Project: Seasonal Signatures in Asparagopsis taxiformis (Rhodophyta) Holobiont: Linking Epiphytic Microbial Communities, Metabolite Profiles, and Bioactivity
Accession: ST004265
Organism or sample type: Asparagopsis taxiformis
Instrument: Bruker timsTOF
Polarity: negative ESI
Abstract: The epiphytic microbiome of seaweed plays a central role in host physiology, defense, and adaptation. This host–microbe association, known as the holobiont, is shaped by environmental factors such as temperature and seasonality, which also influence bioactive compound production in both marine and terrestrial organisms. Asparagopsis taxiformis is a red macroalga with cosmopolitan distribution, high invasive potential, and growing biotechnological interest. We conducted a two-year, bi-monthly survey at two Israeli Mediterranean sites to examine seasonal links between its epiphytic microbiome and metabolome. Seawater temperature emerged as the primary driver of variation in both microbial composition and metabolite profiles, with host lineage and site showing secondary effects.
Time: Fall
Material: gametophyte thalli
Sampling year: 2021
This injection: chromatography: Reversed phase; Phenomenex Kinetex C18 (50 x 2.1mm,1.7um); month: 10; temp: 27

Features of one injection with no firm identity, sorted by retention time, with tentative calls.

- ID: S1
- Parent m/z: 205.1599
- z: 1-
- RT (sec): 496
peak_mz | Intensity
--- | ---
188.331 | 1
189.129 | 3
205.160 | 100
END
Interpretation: C14H21O-; most likely C14H22O as [M-H]-. No structure assigned. A better scan would help confirm this. Confidence 0.73.
Structure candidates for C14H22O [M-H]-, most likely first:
  27% 2,4-di-tert-Butylphenol, CC(C)(C)c1ccc(O)c(C(C)(C)C)c1
  4% 2,6-Di-tert-butylphenol, CC(C)(C)c1cccc(C(C)(C)C)c1O
  3% 2,5-Di-tert-butylphenol, CC(C)(C)c1ccc(C(C)(C)C)c(O)c1
  66% none of these

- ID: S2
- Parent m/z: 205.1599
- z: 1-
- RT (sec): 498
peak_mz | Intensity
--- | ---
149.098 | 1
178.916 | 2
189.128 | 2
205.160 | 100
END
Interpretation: Mass differences fit C4H8 to 149.098. C14H21O-; most likely C14H22O as [M-H]-. No structure assigned. Confidence 0.79.
Structure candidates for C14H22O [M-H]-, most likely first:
  30% 2,4-di-tert-Butylphenol, CC(C)(C)c1ccc(O)c(C(C)(C)C)c1
  4% 2,6-Di-tert-butylphenol, CC(C)(C)c1cccc(C(C)(C)C)c1O
  3% 2,5-Di-tert-butylphenol, CC(C)(C)c1ccc(C(C)(C)C)c(O)c1
  63% none of these

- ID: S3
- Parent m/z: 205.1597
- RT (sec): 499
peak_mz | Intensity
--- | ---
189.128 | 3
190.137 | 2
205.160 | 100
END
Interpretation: Tentatively 2,4-di-tert-Butylphenol, CC(C)(C)c1ccc(O)c(C(C)(C)C)c1 (C14H22O, [M-H]-). Class: Benzene and substituted derivatives. Confidence 0.54.
Structure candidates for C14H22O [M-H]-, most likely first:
  54% 2,4-di-tert-Butylphenol, CC(C)(C)c1ccc(O)c(C(C)(C)C)c1
  9% 2,6-Di-tert-butylphenol, CC(C)(C)c1cccc(C(C)(C)C)c1O
  6% 2,5-Di-tert-butylphenol, CC(C)(C)c1ccc(C(C)(C)C)c(O)c1
  31% none of these

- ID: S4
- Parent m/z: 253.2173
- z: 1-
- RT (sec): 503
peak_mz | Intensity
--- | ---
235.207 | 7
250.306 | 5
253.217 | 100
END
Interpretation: Mass differences fit H2O to 235.207. C16H29O2-; most likely C16H30O2 as [M-H]-. No structure assigned. Class: Fatty Acyls. A better scan would help confirm this. Confidence 0.90.

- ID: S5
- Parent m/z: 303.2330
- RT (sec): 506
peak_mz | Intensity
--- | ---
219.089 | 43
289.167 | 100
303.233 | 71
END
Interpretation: Tentative composition C20H31O2-. Some main peaks are unassigned, so the spectrum may be mixed.

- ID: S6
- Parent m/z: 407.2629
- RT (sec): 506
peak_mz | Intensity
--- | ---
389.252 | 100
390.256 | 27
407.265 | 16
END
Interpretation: Mass differences fit H2O to 389.252. Tentative composition C24H39O3S-. A better scan would help confirm this. Confidence 0.74.

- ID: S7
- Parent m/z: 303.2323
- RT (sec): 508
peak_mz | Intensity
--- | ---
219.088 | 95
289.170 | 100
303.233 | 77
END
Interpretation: Tentative composition C20H31O2-. Some main peaks are unassigned, so the spectrum may be mixed.

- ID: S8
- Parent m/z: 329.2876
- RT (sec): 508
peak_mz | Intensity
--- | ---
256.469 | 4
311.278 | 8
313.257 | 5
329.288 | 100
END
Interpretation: Tentative composition C20H41OS-. A better scan would help confirm this. Confidence 0.78.

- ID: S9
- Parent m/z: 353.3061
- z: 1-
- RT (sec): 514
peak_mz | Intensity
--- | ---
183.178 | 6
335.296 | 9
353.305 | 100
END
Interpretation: Mass differences fit H2O to 335.296. Composition C22H41O3-; not identified further. Class: Fatty Acyls. Confidence 0.99.
Structure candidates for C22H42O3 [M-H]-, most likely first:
  8% 12-oxodocosanoic acid, CCCCCCCCCCC(=O)CCCCCCCCCCC(=O)O
  92% none of these

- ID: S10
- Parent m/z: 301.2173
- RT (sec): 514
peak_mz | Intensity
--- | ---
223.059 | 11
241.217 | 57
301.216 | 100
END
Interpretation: Tentative composition C20H29O2-.

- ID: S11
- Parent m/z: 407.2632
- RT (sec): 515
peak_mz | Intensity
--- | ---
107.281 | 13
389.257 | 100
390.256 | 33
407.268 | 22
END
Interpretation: Tentative composition C24H39O3S-. A better scan would help confirm this.

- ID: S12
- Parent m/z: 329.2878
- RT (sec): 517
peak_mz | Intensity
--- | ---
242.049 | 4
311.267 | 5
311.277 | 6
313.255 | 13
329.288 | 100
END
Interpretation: Mass differences fit H2O to 311.277. Tentative composition C20H41OS-. A better scan would help confirm this.

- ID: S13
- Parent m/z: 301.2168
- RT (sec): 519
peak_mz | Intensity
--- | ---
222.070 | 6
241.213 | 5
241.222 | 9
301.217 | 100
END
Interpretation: Composition C20H29O2-; not identified further. A better scan would help confirm this.

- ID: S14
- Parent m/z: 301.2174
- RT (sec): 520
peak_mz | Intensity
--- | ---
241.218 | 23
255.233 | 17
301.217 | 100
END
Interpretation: Composition C20H29O2-; not identified further.

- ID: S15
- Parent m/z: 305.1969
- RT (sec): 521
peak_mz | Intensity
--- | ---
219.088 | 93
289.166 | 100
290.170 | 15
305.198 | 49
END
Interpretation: Tentative composition C15H29O6-. A better scan would help confirm this. Confidence 0.79.

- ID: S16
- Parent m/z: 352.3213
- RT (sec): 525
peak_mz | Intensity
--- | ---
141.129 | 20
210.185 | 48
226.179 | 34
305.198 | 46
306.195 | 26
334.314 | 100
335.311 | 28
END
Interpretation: Composition C22H42NO2-; not identified further. A better scan would help confirm this.
